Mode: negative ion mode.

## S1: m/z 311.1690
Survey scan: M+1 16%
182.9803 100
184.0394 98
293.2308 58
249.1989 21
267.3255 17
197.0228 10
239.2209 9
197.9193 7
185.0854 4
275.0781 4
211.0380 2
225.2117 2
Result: Ion formula probably C17H27O3S-. This scan alone may not settle the call. Some main peaks are unassigned, so the spectrum may be mixed. RT 5312 s. CE 35.

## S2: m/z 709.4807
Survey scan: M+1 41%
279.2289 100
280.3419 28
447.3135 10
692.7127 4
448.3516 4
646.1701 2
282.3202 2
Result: Tentative formulas, best first: C42H65N2O7-, score 0.10. RT 5318 s. CE 35.

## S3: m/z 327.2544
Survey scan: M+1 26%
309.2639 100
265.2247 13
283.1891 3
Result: Ion formula probably C19H35O4-. Some main peaks are unassigned, so the spectrum may be mixed. RT 5331 s. CE 35.

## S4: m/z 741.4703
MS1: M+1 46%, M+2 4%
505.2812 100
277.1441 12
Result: Tentative formulas, best first: C40H70O10P-, score 0.89. The first would be C40H71O10P as [M-H]-. RT 5333 s. CE 35.

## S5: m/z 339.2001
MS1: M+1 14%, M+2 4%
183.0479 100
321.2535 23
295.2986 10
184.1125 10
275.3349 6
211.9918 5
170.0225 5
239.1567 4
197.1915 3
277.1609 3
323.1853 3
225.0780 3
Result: Tentative formulas, best first: C19H31O3S-, score 0.28. RT 5337 s. CE 35.

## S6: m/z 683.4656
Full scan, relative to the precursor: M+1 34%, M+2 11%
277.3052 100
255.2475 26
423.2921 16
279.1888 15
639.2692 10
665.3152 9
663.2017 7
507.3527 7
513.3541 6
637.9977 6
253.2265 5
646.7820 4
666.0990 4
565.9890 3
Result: Ion formula probably C38H68O8P-. This scan alone may not settle the call. Some main peaks are unassigned, so the spectrum may be mixed. RT 5349 s. CE 35.

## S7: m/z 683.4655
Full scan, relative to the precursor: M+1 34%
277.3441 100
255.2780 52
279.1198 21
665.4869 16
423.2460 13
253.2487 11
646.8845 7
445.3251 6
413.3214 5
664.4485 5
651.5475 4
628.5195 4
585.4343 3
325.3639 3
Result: Ion formula probably C38H68O8P-. Some main peaks are unassigned, so the spectrum may be mixed. RT 5352 s. CE 35.

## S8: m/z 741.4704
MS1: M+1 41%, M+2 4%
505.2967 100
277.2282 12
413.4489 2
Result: Tentative formulas, best first: C42H65N2O9-, score 0.18. RT 5358 s. CE 35.

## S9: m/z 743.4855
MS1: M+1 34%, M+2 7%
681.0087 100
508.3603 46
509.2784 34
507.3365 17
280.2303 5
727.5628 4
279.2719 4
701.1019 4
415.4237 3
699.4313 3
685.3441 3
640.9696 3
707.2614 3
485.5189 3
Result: Ion formula probably C40H72O10P-. Another ion of the same compound would help confirm this. Some main peaks are unassigned, so the spectrum may be mixed. RT 5362 s. CE 35.

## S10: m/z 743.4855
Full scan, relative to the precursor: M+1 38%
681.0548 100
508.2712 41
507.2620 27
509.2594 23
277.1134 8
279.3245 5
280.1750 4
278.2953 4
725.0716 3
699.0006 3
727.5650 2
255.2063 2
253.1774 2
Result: Ion formula probably C40H72O10P-. Another ion of the same compound would help confirm this. Some main peaks are unassigned, so the spectrum may be mixed. RT 5368 s. CE 35.

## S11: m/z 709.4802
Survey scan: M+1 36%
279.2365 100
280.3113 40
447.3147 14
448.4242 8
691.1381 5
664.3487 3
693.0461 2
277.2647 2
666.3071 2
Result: Ion formula probably C40H70O8P-. This scan alone may not settle the call. Some main peaks are unassigned, so the spectrum may be mixed. RT 5373 s. CE 35.

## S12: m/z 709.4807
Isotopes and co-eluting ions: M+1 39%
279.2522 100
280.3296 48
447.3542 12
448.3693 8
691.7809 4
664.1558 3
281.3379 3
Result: Ion formula probably C40H70O8P-. This scan alone may not settle the call. Some main peaks are unassigned, so the spectrum may be mixed. RT 5379 s. CE 35.

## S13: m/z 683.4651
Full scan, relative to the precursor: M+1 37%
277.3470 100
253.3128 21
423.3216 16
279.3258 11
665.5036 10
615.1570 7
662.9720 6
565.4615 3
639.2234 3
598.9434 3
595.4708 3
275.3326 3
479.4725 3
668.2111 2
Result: Ion formula probably C38H68O8P-. This scan alone may not settle the call. Some main peaks are unassigned, so the spectrum may be mixed. RT 5380 s. CE 35.

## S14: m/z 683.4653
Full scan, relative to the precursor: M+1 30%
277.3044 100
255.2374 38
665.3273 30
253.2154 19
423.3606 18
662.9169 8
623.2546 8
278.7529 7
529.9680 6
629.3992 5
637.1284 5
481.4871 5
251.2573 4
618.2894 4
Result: Ion formula probably C38H68O8P-. This scan alone may not settle the call. Some main peaks are unassigned, so the spectrum may be mixed. RT 5383 s. CE 35.

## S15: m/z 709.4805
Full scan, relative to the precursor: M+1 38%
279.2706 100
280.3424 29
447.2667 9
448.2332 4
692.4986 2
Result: Tentative formulas, best first: C42H65N2O7-, score 0.12. RT 5402 s. CE 35.

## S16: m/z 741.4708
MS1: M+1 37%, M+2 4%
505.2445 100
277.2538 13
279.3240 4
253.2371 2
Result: Tentative formulas, best first: C42H65N2O9-, score 0.12. RT 5414 s. CE 35.

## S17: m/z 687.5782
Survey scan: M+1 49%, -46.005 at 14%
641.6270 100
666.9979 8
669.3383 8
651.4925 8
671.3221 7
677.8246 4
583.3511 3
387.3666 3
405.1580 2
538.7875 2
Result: Ion formula probably C40H79O8-. Some main peaks are unassigned, so the spectrum may be mixed. RT 5415 s. CE 35.

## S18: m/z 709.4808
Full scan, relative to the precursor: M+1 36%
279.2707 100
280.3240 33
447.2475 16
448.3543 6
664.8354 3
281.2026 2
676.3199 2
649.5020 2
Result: Ion formula probably C40H70O8P-. This scan alone may not settle the call. RT 5432 s. CE 35.

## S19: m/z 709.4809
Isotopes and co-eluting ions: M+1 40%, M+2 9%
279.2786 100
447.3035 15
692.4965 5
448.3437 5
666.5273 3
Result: Ion formula probably C40H70O8P-. This scan alone may not settle the call. Some main peaks are unassigned, so the spectrum may be mixed. RT 5436 s. CE 35.

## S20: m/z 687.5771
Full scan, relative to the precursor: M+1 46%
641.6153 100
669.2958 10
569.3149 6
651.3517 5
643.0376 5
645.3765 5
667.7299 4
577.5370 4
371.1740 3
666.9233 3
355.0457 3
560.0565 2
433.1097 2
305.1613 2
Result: Ion formula probably C40H79O8-. Some main peaks are unassigned, so the spectrum may be mixed. RT 5442 s. CE 35.

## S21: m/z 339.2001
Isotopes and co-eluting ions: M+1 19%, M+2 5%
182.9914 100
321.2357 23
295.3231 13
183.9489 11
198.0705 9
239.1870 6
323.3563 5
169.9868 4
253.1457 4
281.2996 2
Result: Tentative formulas, best first: C19H31O3S-, score 0.21. RT 5445 s. CE 35.

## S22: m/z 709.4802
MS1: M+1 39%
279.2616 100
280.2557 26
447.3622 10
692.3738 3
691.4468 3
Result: Ion formula probably C40H70O8P-. This scan alone may not settle the call. Some main peaks are unassigned, so the spectrum may be mixed. RT 5457 s. CE 35.

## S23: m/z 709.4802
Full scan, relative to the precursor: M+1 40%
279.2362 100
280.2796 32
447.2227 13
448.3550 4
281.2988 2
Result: Ion formula probably C40H70O8P-. Some main peaks are unassigned, so the spectrum may be mixed. RT 5460 s. CE 35.

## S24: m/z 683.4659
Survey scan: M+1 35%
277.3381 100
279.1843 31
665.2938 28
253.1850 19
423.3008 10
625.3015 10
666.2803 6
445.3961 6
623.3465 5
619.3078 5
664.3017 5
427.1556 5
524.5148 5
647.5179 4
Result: The ion is C38H68O8P-. This scan alone may not settle the call. Some main peaks are unassigned, so the spectrum may be mixed. RT 5460 s. CE 35.

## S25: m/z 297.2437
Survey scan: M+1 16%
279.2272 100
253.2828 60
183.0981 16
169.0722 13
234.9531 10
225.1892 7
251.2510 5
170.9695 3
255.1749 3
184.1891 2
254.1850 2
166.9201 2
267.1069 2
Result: Ion formula probably C18H33O3-. Some main peaks are unassigned, so the spectrum may be mixed. RT 5464 s. CE 35.

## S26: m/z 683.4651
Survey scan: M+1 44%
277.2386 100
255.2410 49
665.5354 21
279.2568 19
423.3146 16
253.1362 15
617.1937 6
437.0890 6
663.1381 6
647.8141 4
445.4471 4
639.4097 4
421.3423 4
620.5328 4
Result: The ion is C38H68O8P-. This scan alone may not settle the call. Estimated probability 0.92. RT 5466 s. CE 35.
Peaks: 277.2386 = C15H33O4-

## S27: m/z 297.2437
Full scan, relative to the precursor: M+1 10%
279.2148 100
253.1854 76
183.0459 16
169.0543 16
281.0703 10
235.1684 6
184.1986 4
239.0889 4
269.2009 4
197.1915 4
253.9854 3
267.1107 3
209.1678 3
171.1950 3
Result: Ion formula probably C18H33O3-. Some main peaks are unassigned, so the spectrum may be mixed. RT 5467 s. CE 35.

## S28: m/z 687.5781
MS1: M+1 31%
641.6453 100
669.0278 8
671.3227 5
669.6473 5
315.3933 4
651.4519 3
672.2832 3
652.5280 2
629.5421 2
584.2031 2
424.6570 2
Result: Ion formula probably C40H79O8-. Some main peaks are unassigned, so the spectrum may be mixed. RT 5469 s. CE 35.

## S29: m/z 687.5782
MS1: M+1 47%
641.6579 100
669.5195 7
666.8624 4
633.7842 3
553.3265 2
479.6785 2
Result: Ion formula probably C40H79O8-. This scan alone may not settle the call. Some main peaks are unassigned, so the spectrum may be mixed. RT 5476 s. CE 35.

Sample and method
Acquired on: LTQ-FT (Thermo Fisher Scientific)
Run details: blank or medium control
Study: LC-MS analysis of parsley
Repository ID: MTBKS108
